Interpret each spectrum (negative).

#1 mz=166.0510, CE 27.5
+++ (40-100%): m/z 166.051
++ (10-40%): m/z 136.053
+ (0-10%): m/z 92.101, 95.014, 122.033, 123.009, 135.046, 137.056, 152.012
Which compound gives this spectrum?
C8H8NO3-; most likely C8H9NO3 as [M-H]-. No structure assigned.

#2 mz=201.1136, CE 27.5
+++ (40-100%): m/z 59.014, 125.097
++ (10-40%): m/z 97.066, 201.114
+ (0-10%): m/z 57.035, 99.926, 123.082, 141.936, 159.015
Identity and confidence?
Tentatively COC(=O)CCCCCCCC(=O)O (C10H18O4, [M-H]-).
Possible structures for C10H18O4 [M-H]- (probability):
  COC(=O)CCCCCCCC(=O)O 0.66
  none of these 0.34

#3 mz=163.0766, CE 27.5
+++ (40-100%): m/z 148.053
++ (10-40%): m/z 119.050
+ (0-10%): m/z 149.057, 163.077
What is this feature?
C10H11O2-; most likely C10H12O2 as [M-H]-. No structure assigned. Likely class: Phenols.
Possible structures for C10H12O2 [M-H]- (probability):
  Isoeugenol, CC=Cc1ccc(O)c(OC)c1 0.24
  Chavibetol, C=CCc1ccc(OC)c(O)c1 0.11
  o-Eugenol, C=CCc1cccc(OC)c1O 0.04
  none of these 0.61

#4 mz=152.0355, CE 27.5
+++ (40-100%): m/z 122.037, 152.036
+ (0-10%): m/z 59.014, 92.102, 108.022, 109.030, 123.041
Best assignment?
Mass differences fit HNCO to 109.030. Ion formula C7H6NO3-; adduct and structure open.

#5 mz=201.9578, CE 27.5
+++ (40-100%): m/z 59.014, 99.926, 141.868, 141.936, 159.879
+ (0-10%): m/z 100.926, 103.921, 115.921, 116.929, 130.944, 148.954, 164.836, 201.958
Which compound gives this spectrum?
Reads as inorganic or metal-containing ion.

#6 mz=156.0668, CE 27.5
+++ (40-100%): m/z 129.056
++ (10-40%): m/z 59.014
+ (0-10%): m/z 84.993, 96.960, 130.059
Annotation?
Mass differences fit HCN to 129.056. Main product ions: 129.056 C6H9O3-, 59.014 C2H3O2-. C7H10NO3-; most likely C7H11NO3 as [M-H]-. No structure assigned.

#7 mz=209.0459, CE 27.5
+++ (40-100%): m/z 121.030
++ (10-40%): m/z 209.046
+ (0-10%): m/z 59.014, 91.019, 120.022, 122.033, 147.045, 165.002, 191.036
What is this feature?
Tentatively 4-[(2-hydroxyethoxy)carbonyl]benzoic acid, O=C(O)c1ccc(C(=O)OCCO)cc1 (C10H10O5, [M-H]-). Likely class: Benzene and substituted derivatives.
Possible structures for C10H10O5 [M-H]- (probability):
  4-[(2-hydroxyethoxy)carbonyl]benzoic acid, O=C(O)c1ccc(C(=O)OCCO)cc1 0.50
  none of these 0.50

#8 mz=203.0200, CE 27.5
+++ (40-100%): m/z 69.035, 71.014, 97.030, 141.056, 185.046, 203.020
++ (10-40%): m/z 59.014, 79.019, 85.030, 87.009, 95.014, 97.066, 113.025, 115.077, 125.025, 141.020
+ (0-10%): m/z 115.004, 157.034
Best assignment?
Tentatively Daucic acid, O=C(O)C1=CC(O)C(O)C(C(=O)O)O1 (C7H8O7, [M-H]-).
Possible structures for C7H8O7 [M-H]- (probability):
  Daucic acid, O=C(O)C1=CC(O)C(O)C(C(=O)O)O1 0.59
  O=C(O)CC(O)C1OC(=O)C(O)=C1O 0.04
  none of these 0.37

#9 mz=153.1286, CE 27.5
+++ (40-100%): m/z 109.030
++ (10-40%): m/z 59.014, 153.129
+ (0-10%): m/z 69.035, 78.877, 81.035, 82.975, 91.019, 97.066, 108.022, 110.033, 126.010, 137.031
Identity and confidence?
No confident formula. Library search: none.

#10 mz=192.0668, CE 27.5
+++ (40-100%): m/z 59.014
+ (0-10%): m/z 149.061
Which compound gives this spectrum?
C10H10NO3-; most likely C10H11NO3 as [M-H]-. No structure assigned.

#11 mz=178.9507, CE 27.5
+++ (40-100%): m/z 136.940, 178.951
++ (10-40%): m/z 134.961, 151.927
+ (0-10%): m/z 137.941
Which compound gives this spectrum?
Reads as inorganic or metal-containing ion.

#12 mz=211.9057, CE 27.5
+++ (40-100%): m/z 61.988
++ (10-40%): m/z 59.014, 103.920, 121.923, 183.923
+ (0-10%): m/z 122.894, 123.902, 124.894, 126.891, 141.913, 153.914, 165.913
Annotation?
Reads as inorganic or metal-containing ion.

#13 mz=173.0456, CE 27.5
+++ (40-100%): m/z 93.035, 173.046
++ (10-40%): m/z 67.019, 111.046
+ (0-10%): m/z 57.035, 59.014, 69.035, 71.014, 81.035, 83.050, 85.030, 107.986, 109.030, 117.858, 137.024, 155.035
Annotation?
Fragments: 111.046 C6H7O2-, 93.035 C6H5O-, 67.019 C4H3O-. Tentatively shikimic acid, O=C(O)C1=CC(O)C(O)C(O)C1 (C7H10O5, [M-H]-).
Possible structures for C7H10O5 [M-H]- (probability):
  shikimic acid, O=C(O)C1=CC(O)C(O)C(O)C1 0.65
  4,5,6-trihydroxycyclohex-2-ene-1-carboxylic acid, O=C(O)C1C=CC(O)C(O)C1O 0.08
  none of these 0.27

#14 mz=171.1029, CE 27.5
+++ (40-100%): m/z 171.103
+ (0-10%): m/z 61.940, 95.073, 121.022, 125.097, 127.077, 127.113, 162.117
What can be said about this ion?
Mass differences fit CO2 to 127.113, CH2O2 to 125.097. Fragments with one fitting formula: 127.113 C8H15O-, 127.077 C7H11O2-, 125.097 C8H13O-. Formula candidates: C9H15O3-, score 0.82. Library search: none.

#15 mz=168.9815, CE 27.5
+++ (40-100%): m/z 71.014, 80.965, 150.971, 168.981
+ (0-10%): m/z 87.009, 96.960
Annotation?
Mass differences fit H2O to 150.971. [M-H]- of C3H6O6S, probably 3-sulfolactic acid, O=C(O)C(O)CS(=O)(=O)O.
Possible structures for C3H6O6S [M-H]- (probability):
  3-sulfolactic acid, O=C(O)C(O)CS(=O)(=O)O 0.77
  none of these 0.23

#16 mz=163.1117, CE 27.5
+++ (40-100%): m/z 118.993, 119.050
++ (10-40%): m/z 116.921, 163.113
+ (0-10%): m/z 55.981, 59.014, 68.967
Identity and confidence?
C11H15O-; most likely C11H16O as [M-H]-. No structure assigned. Some main peaks are unassigned, so the spectrum may be mixed.

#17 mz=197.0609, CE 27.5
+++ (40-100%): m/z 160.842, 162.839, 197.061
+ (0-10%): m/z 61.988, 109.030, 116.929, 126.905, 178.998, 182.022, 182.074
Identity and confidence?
Ion formula probably C13H9O2-. Some main peaks are unassigned, so the spectrum may be mixed.

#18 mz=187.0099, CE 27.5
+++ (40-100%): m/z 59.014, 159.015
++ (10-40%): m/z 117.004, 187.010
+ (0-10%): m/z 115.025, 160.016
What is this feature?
Mass differences fit CO to 159.015. No confident formula. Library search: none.

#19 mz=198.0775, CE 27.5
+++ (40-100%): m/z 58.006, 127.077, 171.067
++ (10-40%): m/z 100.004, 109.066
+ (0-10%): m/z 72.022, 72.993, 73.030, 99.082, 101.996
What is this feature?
Mass differences fit HCN to 171.067. Ion formula probably C9H12NO4-.

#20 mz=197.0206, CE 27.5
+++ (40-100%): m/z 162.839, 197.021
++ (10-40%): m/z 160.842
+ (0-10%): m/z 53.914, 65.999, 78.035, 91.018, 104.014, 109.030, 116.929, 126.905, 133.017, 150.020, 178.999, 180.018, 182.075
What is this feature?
C7H5N2O5-; most likely C7H6N2O5 as [M-H]-. No structure assigned.

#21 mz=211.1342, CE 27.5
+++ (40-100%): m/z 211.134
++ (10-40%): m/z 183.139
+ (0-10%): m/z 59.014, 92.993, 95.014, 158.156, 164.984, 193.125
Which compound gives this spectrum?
Mass differences fit H2O to 193.125, CO to 183.139. Fragments: 193.125 C12H17O2-, 183.139 C11H19O2-, 95.014 C5H3O2-, 59.014 C2H3O2-. A weak lead: FA 12:2;O, C12H20O3, [M-H]-.

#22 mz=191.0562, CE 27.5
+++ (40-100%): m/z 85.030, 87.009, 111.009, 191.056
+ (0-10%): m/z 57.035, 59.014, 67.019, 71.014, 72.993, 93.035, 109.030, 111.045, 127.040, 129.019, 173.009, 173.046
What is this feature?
[M-H]- of C7H12O6, probably Quinic acid, O=C(O)C1(O)CC(O)C(O)C(O)C1. Likely class: Organooxygen compounds.
Possible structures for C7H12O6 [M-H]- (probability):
  Quinic acid, O=C(O)C1(O)CC(O)C(O)C(O)C1 0.82
  none of these 0.18

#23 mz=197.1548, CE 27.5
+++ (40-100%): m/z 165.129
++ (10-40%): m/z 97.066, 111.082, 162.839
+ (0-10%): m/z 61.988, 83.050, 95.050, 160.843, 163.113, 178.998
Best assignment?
Mass differences fit CH4O to 165.129. A weak lead: FA 11:1 methyl ester, C12H22O2, [M-H]-.

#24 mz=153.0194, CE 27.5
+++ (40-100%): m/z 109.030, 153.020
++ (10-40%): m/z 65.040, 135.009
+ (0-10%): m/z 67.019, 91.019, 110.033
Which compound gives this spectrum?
Mass differences fit H2O to 135.009, CO2 to 109.030. Ion formula probably C7H5O4-. This spectrum alone may not be enough to confirm it.
Possible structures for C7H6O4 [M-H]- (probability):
  2-hydroxy-4-oxocyclohexa-1,5-diene-1-carboxylic acid, O=C1C=CC(C(=O)O)=C(O)C1 0.11
  2,3-Dihydroxybenzoic acid, O=C(O)c1cccc(O)c1O 0.03
  2,6-Dihydroxybenzoic acid, O=C(O)c1c(O)cccc1O 0.03
  none of these 0.83

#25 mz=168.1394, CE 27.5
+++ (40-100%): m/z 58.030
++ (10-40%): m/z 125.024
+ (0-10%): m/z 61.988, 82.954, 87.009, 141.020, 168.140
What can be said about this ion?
Fragments with one fitting formula: 58.030 C2H4NO-. Formula candidates: C10H18NO-, score 0.28. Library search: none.

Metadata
Species named by the depositors: Prunus persica
Mass spectrometer: Q Exactive
Data set: Reference metabolome of Prunus persica, several tissues, redundant spectra removed
